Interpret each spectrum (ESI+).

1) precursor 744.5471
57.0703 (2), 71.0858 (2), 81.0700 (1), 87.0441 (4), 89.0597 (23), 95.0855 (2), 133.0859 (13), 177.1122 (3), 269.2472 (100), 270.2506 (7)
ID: C37H78NO13+; most likely C37H74O13 as [M+NH4]+. No structure assigned. Confidence 0.90. RT = 7.6 min.
Fragment ions: 269.2472 C17H33O2+; 89.0597 C4H9O2+
Possible structures for C37H74O13 [M+NH4]+ (probability): CCCCCCCCCCCCCCC(=O)OCCOCCOCCOCCOCCOCCOCCOCCOCCOCCOCCO (in silico) 19%; not listed 81%

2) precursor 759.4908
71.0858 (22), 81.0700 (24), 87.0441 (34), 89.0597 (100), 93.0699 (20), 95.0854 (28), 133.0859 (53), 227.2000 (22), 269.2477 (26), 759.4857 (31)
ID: Ion formula probably C38H72NaO13+. Another ion of the same compound would help confirm this. Confidence 0.58. RT = 7.6 min.
Fragment ions: 759.4857 C38H72NaO13+ (precursor); 269.2477 C17H33O2+; 227.2000 C14H27O2+; 95.0854 C7H11+; 93.0699 C7H9+; 89.0597 C4H9O2+; 87.0441 C4H7O2+; 81.0700 C6H9+; 71.0858 C5H11+

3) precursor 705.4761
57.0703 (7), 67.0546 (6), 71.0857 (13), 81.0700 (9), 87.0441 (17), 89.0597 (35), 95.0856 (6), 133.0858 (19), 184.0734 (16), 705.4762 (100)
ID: Fragments with one fitting formula: 95.0856 C7H11+, 89.0597 C4H9O2+, 87.0441 C4H7O2+, 81.0700 C6H9+, 71.0857 C5H11+, 67.0546 C5H7+, 57.0703 C4H9+. Often a marker: 89.0597 (polyethylene glycol unit); isomers are possible. Tentative formulas, best first: C37H69O12+, score 0.43. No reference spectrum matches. RT = 7.6 min

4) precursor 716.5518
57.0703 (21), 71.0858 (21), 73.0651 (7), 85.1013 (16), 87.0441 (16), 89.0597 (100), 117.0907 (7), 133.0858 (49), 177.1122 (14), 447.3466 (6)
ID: Tentatively CCCCCCCCCCCCCCOCCOCCOCCOCCOCCOCCOCCOCCOCCOCCOCCO or a related isomer (C36H74O12, [M+NH4]+). Class: Organooxygen compounds. Confidence 0.55. RT = 7.6 min.
Fragment ions: 177.1122 C8H17O4+; 117.0907 C6H13O2+; 89.0597 C4H9O2+; 87.0441 C4H7O2+; 85.1013 C6H13+; 73.0651 C4H9O+; 71.0858 C5H11+; 57.0703 C4H9+
Possible structures for C36H74O12 [M+NH4]+ (probability): CCCCCCCCCCCCCCOCCOCCOCCOCCOCCOCCOCCOCCOCCOCCOCCO 55%; not listed 45%

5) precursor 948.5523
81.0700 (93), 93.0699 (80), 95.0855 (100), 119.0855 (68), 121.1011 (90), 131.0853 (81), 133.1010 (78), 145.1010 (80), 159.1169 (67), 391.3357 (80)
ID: C47H82NO18+; most likely C47H78O18 as [M+NH4]+. No structure assigned. Confidence 0.81. RT = 7.6 min.
Fragment ions: 391.3357 C29H43+; 159.1169 C12H15+; 145.1010 C11H13+; 131.0853 C10H11+; 121.1011 C9H13+; 119.0855 C9H11+; 95.0855 C7H11+; 93.0699 C7H9+; 81.0700 C6H9+

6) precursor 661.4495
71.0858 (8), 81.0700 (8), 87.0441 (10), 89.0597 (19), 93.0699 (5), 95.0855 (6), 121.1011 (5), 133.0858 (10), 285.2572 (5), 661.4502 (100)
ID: Ion formula probably C35H65O11+. This scan alone may not settle the call. Confidence 0.71. RT = 7.6 min.
Fragment ions: 661.4502 C35H65O11+ (precursor); 285.2572 C21H33+; 121.1011 C9H13+; 95.0855 C7H11+; 93.0699 C7H9+; 89.0597 C4H9O2+; 87.0441 C4H7O2+; 81.0700 C6H9+; 71.0858 C5H11+
Possible structures for C35H64O11 [M+H]+ (probability): CCCCCCCCCc1ccc(OCCOCCOCCOCCOCCOCCOCCOCCOCCOCCO)cc1 27%; CCCCCCCCCc1ccccc1OCCOCCOCCOCCOCCOCCOCCOCCOCCOCCO 3%; not listed 70%

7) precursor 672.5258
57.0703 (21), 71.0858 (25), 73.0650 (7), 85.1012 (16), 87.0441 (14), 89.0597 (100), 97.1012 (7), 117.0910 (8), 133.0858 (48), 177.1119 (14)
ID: Tentatively CCCCCCCCCCCCCCOCCOCCOCCOCCOCCOCCOCCOCCOCCOCCO or a related isomer (C34H70O11, [M+NH4]+). Class: Organooxygen compounds. Confidence 0.58. RT = 7.6 min.
Fragment ions: 177.1119 C8H17O4+; 117.0910 C6H13O2+; 97.1012 C7H13+; 89.0597 C4H9O2+; 87.0441 C4H7O2+; 85.1012 C6H13+; 73.0650 C4H9O+; 71.0858 C5H11+; 57.0703 C4H9+
Possible structures for C34H70O11 [M+NH4]+ (probability): CCCCCCCCCCCCCCOCCOCCOCCOCCOCCOCCOCCOCCOCCOCCO 58%; not listed 42%

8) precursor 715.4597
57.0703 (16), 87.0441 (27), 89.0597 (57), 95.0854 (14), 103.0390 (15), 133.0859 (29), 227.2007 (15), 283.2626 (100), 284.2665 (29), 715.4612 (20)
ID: C36H68NaO12+; most likely C36H68O12 as [M+Na]+. No structure assigned. Another ion of the same compound would help confirm this. Confidence 0.75. RT = 7.6 min.
Fragment ions: 715.4612 C36H68NaO12+ (precursor); 283.2626 C18H35O2+; 227.2007 C14H27O2+; 103.0390 C4H7O3+; 95.0854 C7H11+; 89.0597 C4H9O2+; 87.0441 C4H7O2+; 57.0703 C4H9+

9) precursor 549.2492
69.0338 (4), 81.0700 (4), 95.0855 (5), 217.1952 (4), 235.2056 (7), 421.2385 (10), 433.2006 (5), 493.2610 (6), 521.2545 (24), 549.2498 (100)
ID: Losses from the precursor: CO to 521.2545. Tentative formulas, best first: C32H37O8+, score 0.66; C33H33N4O4+, score 0.10. If C32H37O8+: fragments: 521.2545 C31H37O7+, 493.2610 C30H37O6+, 433.2006 C27H29O5+, 421.2385 C27H33O4+, 235.2056 C16H27O+, 217.1952 C16H25+, 95.0855 C7H11+, 81.0700 C6H9+, 69.0338 C4H5O+. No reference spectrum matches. RT = 7.6 min

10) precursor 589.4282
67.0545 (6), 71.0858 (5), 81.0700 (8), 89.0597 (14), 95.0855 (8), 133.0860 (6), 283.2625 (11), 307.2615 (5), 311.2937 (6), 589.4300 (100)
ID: Ion formula probably C30H62NaO9+. Another ion of the same compound would help confirm this. Confidence 0.68. RT = 7.6 min.
Fragment ions: 589.4300 C30H62NaO9+ (precursor); 311.2937 C20H39O2+; 283.2625 C18H35O2+; 95.0855 C7H11+; 89.0597 C4H9O2+; 81.0700 C6H9+; 71.0858 C5H11+; 67.0545 C5H7+

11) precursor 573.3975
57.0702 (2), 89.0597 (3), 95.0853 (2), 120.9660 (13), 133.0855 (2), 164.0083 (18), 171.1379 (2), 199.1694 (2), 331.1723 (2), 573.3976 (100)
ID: C29H58NaO9+; most likely C29H58O9 as [M+Na]+. No structure assigned. Another ion of the same compound would help confirm this. Confidence 0.86. RT = 7.6 min.
Fragment ions: 573.3976 C29H58NaO9+ (precursor); 331.1723 C14H28NaO7+; 199.1694 C12H23O2+; 171.1379 C10H19O2+; 95.0853 C7H11+; 89.0597 C4H9O2+; 57.0702 C4H9+

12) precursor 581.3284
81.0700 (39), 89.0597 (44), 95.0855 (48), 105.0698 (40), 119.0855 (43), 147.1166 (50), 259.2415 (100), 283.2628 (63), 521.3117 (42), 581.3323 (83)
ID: Fragments with one fitting formula: 147.1166 C11H15+, 119.0855 C9H11+, 105.0698 C8H9+, 95.0855 C7H11+, 89.0597 C4H9O2+, 81.0700 C6H9+. Often a marker: 89.0597 (polyethylene glycol unit); isomers are possible. Tentative formulas, best first: C31H49O10+, score 0.16. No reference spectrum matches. RT = 7.7 min

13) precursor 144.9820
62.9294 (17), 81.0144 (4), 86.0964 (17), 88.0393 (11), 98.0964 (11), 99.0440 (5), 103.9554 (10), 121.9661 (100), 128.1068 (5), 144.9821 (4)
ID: Reads as inorganic or metal-containing ion. Confidence 0.80. RT = 7.7 min

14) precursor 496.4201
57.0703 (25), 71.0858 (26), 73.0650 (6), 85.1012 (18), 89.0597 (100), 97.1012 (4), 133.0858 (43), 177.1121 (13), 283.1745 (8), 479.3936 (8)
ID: Tentatively 3,6,9,12,15,18-Hexaoxadotriacontan-1-ol, CCCCCCCCCCCCCCOCCOCCOCCOCCOCCOCCO or a related isomer (C26H54O7, [M+NH4]+). Class: Organooxygen compounds. Confidence 0.58. RT = 7.7 min.
Fragment ions: 479.3936 C26H55O7+ (NH3 lost); 283.1745 C12H27O7+; 97.1012 C7H13+; 85.1012 C6H13+; 73.0650 C4H9O+; 71.0858 C5H11+; 57.0703 C4H9+
Possible structures for C26H54O7 [M+NH4]+ (probability): 3,6,9,12,15,18-Hexaoxadotriacontan-1-ol, CCCCCCCCCCCCCCOCCOCCOCCOCCOCCOCCO 58%; not listed 42%

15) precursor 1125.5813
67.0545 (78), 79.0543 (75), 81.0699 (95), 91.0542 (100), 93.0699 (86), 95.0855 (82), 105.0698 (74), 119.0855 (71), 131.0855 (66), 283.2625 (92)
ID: Fragments with one fitting formula: 131.0855 C10H11+, 119.0855 C9H11+, 105.0698 C8H9+, 95.0855 C7H11+, 93.0699 C7H9+, 91.0542 C7H7+, 81.0699 C6H9+, 79.0543 C6H7+, 67.0545 C5H7+. Often a marker: 91.0542 (benzyl or tropylium); isomers are possible. No formula scored well. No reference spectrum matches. RT = 7.7 min

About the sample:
Sample origin: Homo sapiens
Instrument: Q Exactive
Study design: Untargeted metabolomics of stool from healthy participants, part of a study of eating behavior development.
Run details: material: stool; clinical group: healthy; method: C18 RP-UHPLC, Q Exactive, positive mode; extract: ethanol-water (9:1)
Study: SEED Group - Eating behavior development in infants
Keywords: Metabolomics
Repository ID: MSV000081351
